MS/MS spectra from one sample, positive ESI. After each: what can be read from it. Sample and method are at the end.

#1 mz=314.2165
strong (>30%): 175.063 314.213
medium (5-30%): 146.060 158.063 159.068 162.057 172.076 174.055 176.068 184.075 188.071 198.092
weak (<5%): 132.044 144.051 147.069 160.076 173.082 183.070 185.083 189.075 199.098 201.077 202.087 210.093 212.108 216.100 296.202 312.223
C20H28NO2+; most likely C20H27NO2 as [M+H]+. No structure assigned. Confidence 0.75. Observed at 298 s.
Fragment ions: 132.044: C8H6NO+ | 146.060: C9H8NO+ | 160.076: C10H10NO+ | 162.057: C9H8NO2+ | 172.076: C11H10NO+ | 174.055: C10H8NO2+ | 184.075: C12H10NO+ | 188.071: C11H10NO2+ | 198.092: C13H12NO+ | 202.087: C12H12NO2+ | 212.108: C14H14NO+ | 216.100: C13H14NO2+ loss of C7H14 | 296.202: C20H26NO+ loss of H2O | 314.213: precursor

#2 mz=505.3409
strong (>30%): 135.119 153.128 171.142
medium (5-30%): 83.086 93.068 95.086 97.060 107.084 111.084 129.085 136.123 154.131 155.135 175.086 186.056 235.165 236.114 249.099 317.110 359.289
[M+H]+ of C26H48O9; probably Rha-C10-C10, CCCCCCCC(CC(=O)O)OC(=O)CC(CCCCCCC)OC1OC(C)C(O)C(O)C1O or a near isomer. This scan alone may not settle the call. Confidence 0.71. Observed at 292 s.
Fragment ions: 83.086: C6H11+ | 93.068: C7H9+ | 95.086: C7H11+ | 107.084: C8H11+ | 135.119: C10H15+ | 153.128: C10H17O+ | 249.099: C10H17O7+
Structure candidates for C26H48O9 [M+H]+, most likely first: Rha-C10-C10, CCCCCCCC(CC(=O)O)OC(=O)CC(CCCCCCC)OC1OC(C)C(O)C(O)C1O 0.12 | other 0.88

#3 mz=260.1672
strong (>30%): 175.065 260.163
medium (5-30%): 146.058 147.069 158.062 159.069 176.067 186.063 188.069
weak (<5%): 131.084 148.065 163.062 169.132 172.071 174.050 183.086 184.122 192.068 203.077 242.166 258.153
Tentatively 2-heptyl-3-hydroxy-4(1H)-Quinolone, CCCCCCCc1nc2ccccc2c(O)c1O (C16H21NO2, [M+H]+). Confidence 0.51. Observed at 294 s.
Fragment ions: 131.084: C10H11+ | 188.069: C11H10NO2+ loss of C5H12 | 260.163: precursor
Structure candidates for C16H21NO2 [M+H]+, most likely first: 2-heptyl-3-hydroxy-4(1H)-Quinolone, CCCCCCCc1nc2ccccc2c(O)c1O 0.51 | other 0.49

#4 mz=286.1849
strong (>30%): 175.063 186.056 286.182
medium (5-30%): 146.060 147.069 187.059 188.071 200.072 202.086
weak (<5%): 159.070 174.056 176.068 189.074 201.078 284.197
Probably not a sample metabolite as such: calcium adduct ion, CaC15H29NNa+. Confidence 0.79. Observed at 294 s.

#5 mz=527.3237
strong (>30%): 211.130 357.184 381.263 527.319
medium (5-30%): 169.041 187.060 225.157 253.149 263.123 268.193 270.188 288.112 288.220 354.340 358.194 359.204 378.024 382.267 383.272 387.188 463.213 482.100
Composition C26H48NaO9+; not identified further. Confidence 1.00. Observed at 298 s.
Fragment ions: 187.060: C8H11O5+ | 211.130: C10H20NaO3+ | 263.123: C13H20NaO4+ | 527.319: precursor

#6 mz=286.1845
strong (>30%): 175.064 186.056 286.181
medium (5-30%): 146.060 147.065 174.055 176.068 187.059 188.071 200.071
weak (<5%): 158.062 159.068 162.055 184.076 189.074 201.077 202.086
Probably not a sample metabolite as such: calcium adduct ion, CaC15H29NNa+. Confidence 0.79. Observed at 298 s.

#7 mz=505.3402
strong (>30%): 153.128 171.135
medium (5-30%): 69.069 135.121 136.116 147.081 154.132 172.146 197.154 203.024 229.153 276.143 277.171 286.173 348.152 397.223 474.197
Tentative composition C26H49O9+. This scan alone may not settle the call. Some main peaks are unassigned, so the spectrum may be mixed. Observed at 294 s.

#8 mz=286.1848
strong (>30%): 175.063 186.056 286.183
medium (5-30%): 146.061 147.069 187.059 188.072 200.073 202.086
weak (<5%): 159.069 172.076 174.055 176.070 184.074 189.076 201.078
Probably not a sample metabolite as such: calcium adduct ion, CaC15H29NNa+. Confidence 0.79. Observed at 296 s.

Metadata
Source: Pseudomonas aeruginosa
Mass spectrometer: microTOF LC
Study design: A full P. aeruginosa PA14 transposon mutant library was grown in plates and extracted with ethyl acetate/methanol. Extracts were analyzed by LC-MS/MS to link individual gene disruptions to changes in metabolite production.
Strain: PA14
Extract: ethyl acetate/methanol
Genotype: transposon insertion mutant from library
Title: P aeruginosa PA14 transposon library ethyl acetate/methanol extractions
Keywords: proteomics
